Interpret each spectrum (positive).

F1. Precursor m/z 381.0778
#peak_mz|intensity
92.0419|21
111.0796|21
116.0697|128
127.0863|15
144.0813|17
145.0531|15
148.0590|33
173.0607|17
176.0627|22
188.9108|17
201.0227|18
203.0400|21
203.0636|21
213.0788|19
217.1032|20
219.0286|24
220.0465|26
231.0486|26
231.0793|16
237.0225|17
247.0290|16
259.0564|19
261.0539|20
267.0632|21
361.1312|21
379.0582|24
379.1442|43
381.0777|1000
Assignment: Best ion formula, uncertain: C12H22KO11+. Another ion of the same compound would help confirm this. Retention time: 19 s.

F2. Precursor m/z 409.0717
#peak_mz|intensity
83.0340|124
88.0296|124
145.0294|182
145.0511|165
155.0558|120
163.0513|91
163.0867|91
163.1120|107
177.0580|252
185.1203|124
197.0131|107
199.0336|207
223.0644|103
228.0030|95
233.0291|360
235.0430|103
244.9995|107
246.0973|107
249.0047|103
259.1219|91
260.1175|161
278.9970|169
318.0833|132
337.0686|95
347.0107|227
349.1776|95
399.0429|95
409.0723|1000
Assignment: Best ion formula, uncertain: C16H18NaO11+. This scan alone may not settle the call. Retention time: 75 s.

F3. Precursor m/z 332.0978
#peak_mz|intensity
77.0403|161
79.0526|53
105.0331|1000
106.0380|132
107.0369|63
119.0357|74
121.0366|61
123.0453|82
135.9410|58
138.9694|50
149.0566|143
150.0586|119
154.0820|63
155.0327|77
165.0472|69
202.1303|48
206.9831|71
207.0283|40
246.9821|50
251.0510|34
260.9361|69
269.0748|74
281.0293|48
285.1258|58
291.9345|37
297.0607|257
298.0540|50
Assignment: Likely formula C13H14O9 ([M+NH4]+, ion C13H18NO9+). This scan alone may not settle the call. Confidence 0.93. Retention time: 32 s.
Peaks:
  m/z 79.0526 C6H7+
  m/z 105.0331 C7H5O+
  m/z 155.0327 C7H7O4+
  m/z 297.0607 C13H13O8+ (loss of H2O + NH3)
  m/z 298.0540 C12H12NO8+ (loss of CH6O)
Structure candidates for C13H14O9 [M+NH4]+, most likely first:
  2-benzoyloxy-3,4,5-trihydroxyhexanedioic acid, O=C(OC(C(=O)O)C(O)C(O)C(O)C(=O)O)c1ccccc1 45%
  O=C(OC(C(O)C(=O)O)C(O)C(O)C(=O)O)c1ccccc1 (in silico) 4%
  none of these 51%

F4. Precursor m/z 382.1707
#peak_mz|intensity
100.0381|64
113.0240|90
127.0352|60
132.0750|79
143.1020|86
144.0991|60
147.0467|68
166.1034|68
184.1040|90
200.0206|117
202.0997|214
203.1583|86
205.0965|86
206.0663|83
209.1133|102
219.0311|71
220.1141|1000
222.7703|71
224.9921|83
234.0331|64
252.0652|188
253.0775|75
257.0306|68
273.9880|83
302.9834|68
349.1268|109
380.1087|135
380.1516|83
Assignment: Composition C15H28NO10+; not identified further. This scan alone may not settle the call. Retention time: 75 s.

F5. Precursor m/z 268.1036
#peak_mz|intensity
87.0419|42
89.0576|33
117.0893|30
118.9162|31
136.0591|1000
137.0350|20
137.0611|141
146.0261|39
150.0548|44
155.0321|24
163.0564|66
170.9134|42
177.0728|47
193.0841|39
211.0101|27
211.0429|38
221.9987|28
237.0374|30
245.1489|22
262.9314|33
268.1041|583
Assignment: Tentatively Adenosine, Nc1ncnc2c1ncn2C1OC(CO)C(O)C1O or a related isomer (C10H13N5O4, [M+H]+). This scan alone may not settle the call. Confidence 0.57. Retention time: 34 s.
Peaks:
  m/z 136.0591 C4H10NO4+
  m/z 150.0548 C8H8NO2+
  m/z 268.1041 C10H14N5O4+ (precursor)
Structure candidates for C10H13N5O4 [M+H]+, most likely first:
  Adenosine, Nc1ncnc2c1ncn2C1OC(CO)C(O)C1O 38%
  none of these 62%

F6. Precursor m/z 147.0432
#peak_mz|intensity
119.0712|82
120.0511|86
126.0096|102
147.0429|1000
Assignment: Composition C9H7O2+; not identified further. This scan alone may not settle the call. Retention time: 75 s.

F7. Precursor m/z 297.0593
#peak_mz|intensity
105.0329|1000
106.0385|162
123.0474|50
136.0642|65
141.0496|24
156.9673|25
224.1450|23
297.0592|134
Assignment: Likely formula C13H12O8 ([M+H]+, ion C13H13O8+). This scan alone may not settle the call. Confidence 0.72. Retention time: 69 s.
Peaks:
  m/z 105.0329 C7H5O+
  m/z 297.0592 C13H13O8+ (precursor)
Structure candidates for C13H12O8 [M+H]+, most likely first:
  2-(2-benzoyloxy-2-oxoethyl)-2-hydroxybutanedioic acid, O=C(O)CC(O)(CC(=O)OC(=O)c1ccccc1)C(=O)O 8%
  2-benzoyloxypropane-1,2,3-tricarboxylic acid, O=C(O)CC(CC(=O)O)(OC(=O)c1ccccc1)C(=O)O 5%
  none of these 87%

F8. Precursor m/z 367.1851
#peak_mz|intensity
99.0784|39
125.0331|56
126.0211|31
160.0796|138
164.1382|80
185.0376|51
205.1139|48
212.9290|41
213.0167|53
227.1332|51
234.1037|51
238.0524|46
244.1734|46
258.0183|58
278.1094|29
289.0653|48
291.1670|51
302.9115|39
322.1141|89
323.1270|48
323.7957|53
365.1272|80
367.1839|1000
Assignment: Composition C18H27N2O6+; not identified further. This scan alone may not settle the call. Retention time: 41 s.

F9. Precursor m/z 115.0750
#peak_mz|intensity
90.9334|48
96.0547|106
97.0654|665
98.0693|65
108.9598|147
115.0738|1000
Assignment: Likely formula C6H10O2 ([M+H]+, ion C6H11O2+). This scan alone may not settle the call. Confidence 0.84. Retention time: 74 s.
Peaks:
  m/z 97.0654 C6H9O+ (loss of H2O)
  m/z 115.0738 C6H11O2+ (precursor)
Structure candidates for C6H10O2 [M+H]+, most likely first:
  Gamma-Caprolactone, CCC1CCC(=O)O1 25%
  none of these 75%

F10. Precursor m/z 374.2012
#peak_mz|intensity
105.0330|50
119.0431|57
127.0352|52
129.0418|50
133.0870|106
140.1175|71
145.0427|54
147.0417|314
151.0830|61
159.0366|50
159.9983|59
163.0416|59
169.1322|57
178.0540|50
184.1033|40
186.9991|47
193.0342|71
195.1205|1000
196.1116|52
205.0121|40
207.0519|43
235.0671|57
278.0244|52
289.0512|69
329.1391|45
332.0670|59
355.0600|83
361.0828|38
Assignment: Tentatively OCCOCCOCCOCCOC1OC(CO)C(O)C(O)C1O or a related isomer (C14H28O10, [M+NH4]+). Class: Organooxygen compounds. This scan alone may not settle the call. Confidence 0.63. Retention time: 72 s.
Peaks:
  m/z 105.0330 C7H5O+
  m/z 193.0342 C6H9O7+
  m/z 195.1205 C8H19O5+
Structure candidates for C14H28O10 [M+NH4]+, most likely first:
  OCCOCCOCCOCCOC1OC(CO)C(O)C(O)C1O 63%
  none of these 37%

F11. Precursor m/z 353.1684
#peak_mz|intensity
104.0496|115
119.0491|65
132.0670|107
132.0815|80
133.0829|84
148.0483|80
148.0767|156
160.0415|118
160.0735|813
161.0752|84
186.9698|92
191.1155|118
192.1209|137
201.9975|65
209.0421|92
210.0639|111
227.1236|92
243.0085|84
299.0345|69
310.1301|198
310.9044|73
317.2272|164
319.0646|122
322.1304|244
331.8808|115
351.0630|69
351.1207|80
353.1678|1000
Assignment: Tentatively CNCCc1c[nH]c2ccc(OC3OC(CO)C(O)C(O)C3O)cc12 or a related isomer (C17H24N2O6, [M+H]+). This scan alone may not settle the call. Confidence 0.57. Retention time: 38 s.
Peaks:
  m/z 104.0496 C7H6N+
  m/z 119.0491 C8H7O+
  m/z 132.0815 C9H10N+
  m/z 148.0767 C9H10NO+
  m/z 160.0735 C10H10NO+
  m/z 191.1155 C11H15N2O+
  m/z 192.1209 C8H18NO4+
  m/z 209.0421 C10H9O5+
  m/z 227.1236 C7H19N2O6+
  m/z 310.1301 C15H20NO6+ (loss of C2H5N)
  m/z 322.1304 C16H20NO6+ (loss of CH5N)
  m/z 353.1678 C17H25N2O6+ (precursor)
Structure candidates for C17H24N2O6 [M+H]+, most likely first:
  CNCCc1c[nH]c2ccc(OC3OC(CO)C(O)C(O)C3O)cc12 57%
  CNCCc1c[nH]c2cc(OC3OC(CO)C(O)C(O)C3O)ccc12 (in silico) 3%
  none of these 40%

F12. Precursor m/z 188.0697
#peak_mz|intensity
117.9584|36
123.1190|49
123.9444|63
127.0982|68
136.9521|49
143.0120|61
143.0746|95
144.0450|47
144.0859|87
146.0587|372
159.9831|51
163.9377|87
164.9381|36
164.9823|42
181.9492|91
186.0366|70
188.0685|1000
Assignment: Best ion formula, uncertain: C11H10NO2+. Retention time: 74 s.

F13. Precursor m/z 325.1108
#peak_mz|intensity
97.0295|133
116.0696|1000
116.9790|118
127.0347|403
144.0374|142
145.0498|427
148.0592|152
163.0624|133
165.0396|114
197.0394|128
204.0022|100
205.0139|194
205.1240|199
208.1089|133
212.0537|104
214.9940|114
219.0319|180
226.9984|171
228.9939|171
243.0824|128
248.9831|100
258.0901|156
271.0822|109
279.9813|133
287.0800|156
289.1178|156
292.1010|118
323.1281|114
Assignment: Composition C12H21O10+; not identified further. This scan alone may not settle the call. Much of the strong signal is not assigned to this ion. Retention time: 21 s.

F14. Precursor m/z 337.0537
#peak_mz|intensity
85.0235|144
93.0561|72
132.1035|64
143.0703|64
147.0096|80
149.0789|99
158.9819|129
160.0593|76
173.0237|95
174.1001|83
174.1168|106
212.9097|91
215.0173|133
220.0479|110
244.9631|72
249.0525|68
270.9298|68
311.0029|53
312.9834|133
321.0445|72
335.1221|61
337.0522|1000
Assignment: Composition C13H14NaO9+; not identified further. Another ion of the same compound would help confirm this. Retention time: 26 s.

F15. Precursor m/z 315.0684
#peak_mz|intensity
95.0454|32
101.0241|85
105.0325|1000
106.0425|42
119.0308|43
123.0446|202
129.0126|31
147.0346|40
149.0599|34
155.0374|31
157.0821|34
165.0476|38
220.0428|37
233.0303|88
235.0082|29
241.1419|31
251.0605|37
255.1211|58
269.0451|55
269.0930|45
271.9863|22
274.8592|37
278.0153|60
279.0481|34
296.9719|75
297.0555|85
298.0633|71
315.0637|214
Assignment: Best ion formula, uncertain: C13H15O9+. Another ion of the same compound would help confirm this. Confidence 0.70. Retention time: 60 s.
Peaks:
  m/z 101.0241 C4H5O3+
  m/z 105.0325 C7H5O+
  m/z 123.0446 C7H7O2+
  m/z 233.0303 C8H9O8+ (loss of C5H6O)

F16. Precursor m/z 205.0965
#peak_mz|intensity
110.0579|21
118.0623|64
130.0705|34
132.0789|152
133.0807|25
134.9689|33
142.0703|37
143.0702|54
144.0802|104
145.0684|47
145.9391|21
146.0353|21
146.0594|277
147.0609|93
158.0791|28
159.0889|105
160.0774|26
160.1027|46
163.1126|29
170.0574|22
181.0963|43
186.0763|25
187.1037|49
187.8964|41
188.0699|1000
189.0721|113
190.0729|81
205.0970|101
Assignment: Likely Tryptophan, NC(Cc1c[nH]c2ccccc12)C(=O)O (C11H12N2O2, [M+H]+). Class: Indoles and derivatives. This scan alone may not settle the call. Confidence 0.87. Retention time: 73 s.
Peaks:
  m/z 132.0789 C9H10N+ from *Cc1c[nH]c2ccccc12
  m/z 144.0802 C10H10N+ (loss of CH3NO2)
  m/z 146.0594 C9H8NO+ (loss of C2H5NO)
  m/z 188.0699 C11H10NO2+ (loss of NH3)
  m/z 205.0970 C11H13N2O2+ (precursor)
Structure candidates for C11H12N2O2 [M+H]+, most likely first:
  Tryptophan, NC(Cc1c[nH]c2ccccc12)C(=O)O 87%
  none of these 13%

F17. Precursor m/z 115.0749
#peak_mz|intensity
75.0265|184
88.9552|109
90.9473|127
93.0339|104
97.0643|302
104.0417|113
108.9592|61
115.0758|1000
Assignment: Likely formula C6H10O2 ([M+H]+, ion C6H11O2+). Retention time: 53 s.

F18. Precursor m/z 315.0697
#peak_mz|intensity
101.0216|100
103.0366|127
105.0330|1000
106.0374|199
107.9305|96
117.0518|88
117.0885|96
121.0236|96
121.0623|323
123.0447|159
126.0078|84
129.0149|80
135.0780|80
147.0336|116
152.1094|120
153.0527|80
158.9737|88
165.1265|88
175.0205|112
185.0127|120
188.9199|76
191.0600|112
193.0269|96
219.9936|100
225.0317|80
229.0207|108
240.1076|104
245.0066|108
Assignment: Best ion formula, uncertain: C14H11N4O5+. This scan alone may not settle the call. Confidence 0.67. Retention time: 25 s.
Peaks:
  m/z 105.0330 C7H5O+
  m/z 121.0236 C2H5N2O4+
  m/z 123.0447 C7H7O2+
  m/z 191.0600 C13H7N2+

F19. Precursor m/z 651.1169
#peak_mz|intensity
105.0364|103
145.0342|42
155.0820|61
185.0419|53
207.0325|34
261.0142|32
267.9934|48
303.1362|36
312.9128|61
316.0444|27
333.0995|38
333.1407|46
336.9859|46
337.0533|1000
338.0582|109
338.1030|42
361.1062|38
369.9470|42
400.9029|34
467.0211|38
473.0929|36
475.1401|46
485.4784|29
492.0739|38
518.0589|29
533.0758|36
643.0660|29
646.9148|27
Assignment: Best ion formula, uncertain: C26H28NaO18+. Class: Tannins. Confidence 0.58. Retention time: 66 s.
Peaks:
  m/z 185.0419 C6H10NaO5+
  m/z 312.9128 C2HO18+

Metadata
Organism or sample type: Citrus sinensis
Acquired on: maXis 4G
Sample: material: leaf; extract: ethanol (100%)
Data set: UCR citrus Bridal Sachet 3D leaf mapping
